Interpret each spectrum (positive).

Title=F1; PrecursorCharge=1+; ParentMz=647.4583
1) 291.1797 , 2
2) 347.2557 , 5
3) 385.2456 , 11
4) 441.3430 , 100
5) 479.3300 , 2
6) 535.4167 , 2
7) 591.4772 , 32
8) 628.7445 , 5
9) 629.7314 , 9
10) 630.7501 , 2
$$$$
Ion formula C42H64O3P+; adduct and structure open. This scan alone may not settle the call. RT = 3948 s

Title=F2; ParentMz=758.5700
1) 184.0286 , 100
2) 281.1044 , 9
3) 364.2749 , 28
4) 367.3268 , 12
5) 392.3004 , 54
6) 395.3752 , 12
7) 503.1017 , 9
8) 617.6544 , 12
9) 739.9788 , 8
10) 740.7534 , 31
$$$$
Tentative composition C42H81NO8P+. (p = 0.82). RT = 3955 s.
Fragment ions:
184.0286: C8H9O3P+•

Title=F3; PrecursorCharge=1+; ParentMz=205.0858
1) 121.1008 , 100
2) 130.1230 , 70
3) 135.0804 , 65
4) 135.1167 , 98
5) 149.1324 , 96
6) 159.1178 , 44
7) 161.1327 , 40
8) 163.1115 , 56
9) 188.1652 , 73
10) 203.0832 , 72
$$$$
Tentative composition C12H13O3+. RT = 3955 s

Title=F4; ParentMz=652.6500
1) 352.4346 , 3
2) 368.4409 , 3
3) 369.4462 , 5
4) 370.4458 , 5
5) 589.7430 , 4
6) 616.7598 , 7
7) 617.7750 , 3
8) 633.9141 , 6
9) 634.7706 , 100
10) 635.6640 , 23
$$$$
Reads as inorganic or metal-containing ion. (p = 0.65). RT = 3958 s

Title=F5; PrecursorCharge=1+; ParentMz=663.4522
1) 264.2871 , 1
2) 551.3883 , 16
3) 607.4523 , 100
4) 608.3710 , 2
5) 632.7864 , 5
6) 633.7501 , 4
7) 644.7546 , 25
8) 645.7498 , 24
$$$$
Ion formula C42H64O4P+; adduct and structure open. This scan alone may not settle the call. Some main peaks are unassigned, so the spectrum may be mixed. RT = 3958 s

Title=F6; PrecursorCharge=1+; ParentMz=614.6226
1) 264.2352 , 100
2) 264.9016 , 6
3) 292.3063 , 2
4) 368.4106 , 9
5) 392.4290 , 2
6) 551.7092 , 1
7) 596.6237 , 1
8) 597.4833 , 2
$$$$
Tentative composition C42H80NO+. This scan alone may not settle the call. Some main peaks are unassigned, so the spectrum may be mixed. RT = 3959 s

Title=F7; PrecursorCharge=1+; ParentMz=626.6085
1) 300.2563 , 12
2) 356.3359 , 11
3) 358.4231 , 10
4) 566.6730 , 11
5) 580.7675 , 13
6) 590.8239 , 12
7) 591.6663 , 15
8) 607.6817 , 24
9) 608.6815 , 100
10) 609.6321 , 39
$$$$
Tentative composition C39H80NO4+. This scan alone may not settle the call. RT = 3963 s

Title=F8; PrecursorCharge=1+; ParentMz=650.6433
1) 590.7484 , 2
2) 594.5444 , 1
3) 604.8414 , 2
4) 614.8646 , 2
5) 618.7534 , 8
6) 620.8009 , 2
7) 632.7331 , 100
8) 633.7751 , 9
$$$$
Tentative composition C42H84NO3+. This scan alone may not settle the call. RT = 3973 s

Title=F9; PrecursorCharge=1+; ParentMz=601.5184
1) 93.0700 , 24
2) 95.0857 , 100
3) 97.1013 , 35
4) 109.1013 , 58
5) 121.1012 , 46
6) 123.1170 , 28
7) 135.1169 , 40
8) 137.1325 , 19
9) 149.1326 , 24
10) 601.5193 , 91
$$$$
C39H69O4+; most likely C39H70O5 as [M+H-H2O]+. No structure assigned. (p = 0.83). RT = 3978 s.
Fragment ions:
93.0700: C7H9+
95.0857: C7H11+
97.1013: C7H13+
109.1013: C8H13+
121.1012: C9H13+
123.1170: C9H15+
135.1169: C10H15+
137.1325: C10H17+
149.1326: C11H17+
601.5193: precursor

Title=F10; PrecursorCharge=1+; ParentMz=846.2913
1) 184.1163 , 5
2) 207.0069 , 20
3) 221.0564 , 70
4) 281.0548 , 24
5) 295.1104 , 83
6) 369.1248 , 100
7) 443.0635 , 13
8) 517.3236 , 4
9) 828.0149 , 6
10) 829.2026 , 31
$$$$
Reads as siloxane background ion. This scan alone may not settle the call. (p = 0.93). RT = 3984 s

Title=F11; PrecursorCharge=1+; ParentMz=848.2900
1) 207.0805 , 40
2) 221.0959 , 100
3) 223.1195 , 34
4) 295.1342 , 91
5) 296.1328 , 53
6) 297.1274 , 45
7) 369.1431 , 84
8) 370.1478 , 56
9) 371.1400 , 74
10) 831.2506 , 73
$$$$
Reads as siloxane background ion. This scan alone may not settle the call. (p = 0.93). RT = 3984 s

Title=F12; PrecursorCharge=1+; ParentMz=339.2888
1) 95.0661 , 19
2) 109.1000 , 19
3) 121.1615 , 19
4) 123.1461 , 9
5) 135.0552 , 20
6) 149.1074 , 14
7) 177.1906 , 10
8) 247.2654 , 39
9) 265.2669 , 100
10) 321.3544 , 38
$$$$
Ion formula C21H39O3+; adduct and structure open. This scan alone may not settle the call. Some main peaks are unassigned, so the spectrum may be mixed. RT = 3988 s

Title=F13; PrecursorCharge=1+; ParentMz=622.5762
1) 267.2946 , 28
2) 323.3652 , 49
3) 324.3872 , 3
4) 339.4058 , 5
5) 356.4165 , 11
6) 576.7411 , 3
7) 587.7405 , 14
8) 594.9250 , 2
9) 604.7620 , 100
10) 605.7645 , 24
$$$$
Tentative composition C39H76NO4+. This scan alone may not settle the call. RT = 3989 s

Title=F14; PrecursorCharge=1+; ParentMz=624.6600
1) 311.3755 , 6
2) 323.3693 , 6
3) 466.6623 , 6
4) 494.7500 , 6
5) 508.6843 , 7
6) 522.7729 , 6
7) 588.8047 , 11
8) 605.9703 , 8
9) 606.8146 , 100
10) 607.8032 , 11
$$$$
Reads as inorganic or metal-containing ion. (p = 0.65). RT = 3994 s

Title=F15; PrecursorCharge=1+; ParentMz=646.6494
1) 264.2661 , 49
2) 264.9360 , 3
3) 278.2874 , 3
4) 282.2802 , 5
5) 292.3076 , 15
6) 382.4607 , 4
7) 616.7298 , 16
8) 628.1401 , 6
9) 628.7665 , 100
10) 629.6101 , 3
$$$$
Tentative composition C43H84NO2+. Some main peaks are unassigned, so the spectrum may be mixed. RT = 3996 s

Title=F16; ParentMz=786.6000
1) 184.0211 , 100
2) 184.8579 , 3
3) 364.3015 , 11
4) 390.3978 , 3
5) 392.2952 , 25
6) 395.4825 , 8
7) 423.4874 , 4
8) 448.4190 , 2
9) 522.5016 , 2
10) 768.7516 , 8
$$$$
Tentative composition C44H85NO8P+. RT = 3998 s

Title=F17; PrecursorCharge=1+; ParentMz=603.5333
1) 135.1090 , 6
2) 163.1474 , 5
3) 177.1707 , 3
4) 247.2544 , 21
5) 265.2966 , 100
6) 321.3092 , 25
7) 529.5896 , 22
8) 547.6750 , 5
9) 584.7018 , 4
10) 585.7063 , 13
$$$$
Tentative composition C39H71O4+. RT = 4006 s

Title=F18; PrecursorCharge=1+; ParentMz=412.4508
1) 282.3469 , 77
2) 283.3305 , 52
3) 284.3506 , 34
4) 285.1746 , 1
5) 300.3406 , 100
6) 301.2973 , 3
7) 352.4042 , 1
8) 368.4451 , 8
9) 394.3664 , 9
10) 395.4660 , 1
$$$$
Ion formula C27H58NO+; adduct and structure open. This scan alone may not settle the call. Some main peaks are unassigned, so the spectrum may be mixed. RT = 4013 s

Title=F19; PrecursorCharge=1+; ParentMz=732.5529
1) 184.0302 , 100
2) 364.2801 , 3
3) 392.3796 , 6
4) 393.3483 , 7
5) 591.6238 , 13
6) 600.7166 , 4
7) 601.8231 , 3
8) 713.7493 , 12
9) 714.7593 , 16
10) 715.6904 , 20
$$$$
A weak lead: PC 32:1, C40H78NO8P, [M+H]+. (p = 0.55). RT = 4014 s.
Fragment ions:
393.3483: C22H50O3P+

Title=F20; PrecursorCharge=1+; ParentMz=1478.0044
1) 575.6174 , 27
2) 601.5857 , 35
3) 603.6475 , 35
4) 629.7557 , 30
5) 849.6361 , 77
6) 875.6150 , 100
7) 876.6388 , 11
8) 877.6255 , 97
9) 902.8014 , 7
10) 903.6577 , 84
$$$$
Tentative composition C81H148NaO17P2+. This scan alone may not settle the call. Some main peaks are unassigned, so the spectrum may be mixed. RT = 4016 s

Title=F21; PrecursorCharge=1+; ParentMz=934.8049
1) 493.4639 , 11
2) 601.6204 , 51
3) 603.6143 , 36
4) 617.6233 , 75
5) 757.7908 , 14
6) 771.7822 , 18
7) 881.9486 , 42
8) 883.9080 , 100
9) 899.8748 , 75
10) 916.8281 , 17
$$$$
Tentative composition C57H108NO8+. This scan alone may not settle the call. Some main peaks are unassigned, so the spectrum may be mixed. RT = 4017 s

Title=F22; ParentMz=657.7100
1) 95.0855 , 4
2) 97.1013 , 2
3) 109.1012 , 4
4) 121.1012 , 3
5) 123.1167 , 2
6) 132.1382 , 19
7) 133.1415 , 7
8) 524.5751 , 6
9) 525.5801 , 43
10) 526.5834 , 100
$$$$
Reads as inorganic or metal-containing ion. (p = 0.80). RT = 4029 s

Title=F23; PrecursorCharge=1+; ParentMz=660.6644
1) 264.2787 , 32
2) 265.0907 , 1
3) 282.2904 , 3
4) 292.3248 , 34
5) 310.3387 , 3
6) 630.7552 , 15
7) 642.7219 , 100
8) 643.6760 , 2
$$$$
Ion formula C44H86NO2+; adduct and structure open. This scan alone may not settle the call. Some main peaks are unassigned, so the spectrum may be mixed. RT = 4033 s

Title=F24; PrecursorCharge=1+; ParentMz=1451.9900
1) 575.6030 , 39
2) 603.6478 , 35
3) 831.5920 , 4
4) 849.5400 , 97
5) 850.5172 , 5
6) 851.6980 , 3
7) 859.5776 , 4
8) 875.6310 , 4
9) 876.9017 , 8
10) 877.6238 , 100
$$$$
Tentative composition C79H146NaO17P2+. This scan alone may not settle the call. Some main peaks are unassigned, so the spectrum may be mixed. RT = 4036 s

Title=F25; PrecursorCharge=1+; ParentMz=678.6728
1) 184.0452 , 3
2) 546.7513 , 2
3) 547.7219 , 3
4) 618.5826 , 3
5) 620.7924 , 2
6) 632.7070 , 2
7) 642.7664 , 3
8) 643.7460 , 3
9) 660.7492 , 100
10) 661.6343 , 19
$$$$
Tentative composition C44H88NO3+. This scan alone may not settle the call. RT = 4037 s

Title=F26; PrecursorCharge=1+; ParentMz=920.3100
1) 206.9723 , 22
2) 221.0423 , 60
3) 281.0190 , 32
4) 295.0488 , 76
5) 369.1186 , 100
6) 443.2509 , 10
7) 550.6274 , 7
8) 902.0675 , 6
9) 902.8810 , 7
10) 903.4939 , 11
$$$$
Reads as siloxane background ion. This scan alone may not settle the call. (p = 0.93). RT = 4041 s

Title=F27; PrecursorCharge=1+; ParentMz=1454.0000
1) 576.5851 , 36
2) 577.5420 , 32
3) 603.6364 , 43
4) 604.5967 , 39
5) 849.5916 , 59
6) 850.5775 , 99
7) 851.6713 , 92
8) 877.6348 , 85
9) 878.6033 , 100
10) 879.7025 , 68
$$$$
Tentative composition C79H146NaO17P2+. The selected precursor is its M+2 isotope peak. RT = 4041 s

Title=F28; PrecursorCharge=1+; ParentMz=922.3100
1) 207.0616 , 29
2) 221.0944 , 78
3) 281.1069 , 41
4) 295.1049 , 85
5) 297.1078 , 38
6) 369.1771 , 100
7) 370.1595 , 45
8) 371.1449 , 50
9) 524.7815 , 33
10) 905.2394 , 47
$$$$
Reads as siloxane background ion. This scan alone may not settle the call. (p = 0.93). RT = 4044 s

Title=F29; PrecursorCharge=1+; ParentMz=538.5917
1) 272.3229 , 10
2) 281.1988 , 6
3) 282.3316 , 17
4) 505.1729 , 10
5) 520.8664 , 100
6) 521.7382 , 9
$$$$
Ion formula C36H76NO+; adduct and structure open. This scan alone may not settle the call. RT = 4046 s

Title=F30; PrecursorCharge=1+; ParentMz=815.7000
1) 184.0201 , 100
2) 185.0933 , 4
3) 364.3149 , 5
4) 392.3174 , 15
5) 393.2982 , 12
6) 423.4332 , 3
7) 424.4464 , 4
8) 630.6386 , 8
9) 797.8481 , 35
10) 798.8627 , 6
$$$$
Tentative composition C47H96N2O6P+. RT = 4060 s

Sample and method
Species: Homo sapiens
MS platform: LTQ Orbitrap Velos
This injection: material: primary human airway epithelial cells; extract: MPLEx chloroform/methanol, lipid phase; treatment: icMERS-CoV infection; time: 36 h; method: lipidomics, positive mode, LC-MS/MS, LTQ Orbitrap Velos
Study: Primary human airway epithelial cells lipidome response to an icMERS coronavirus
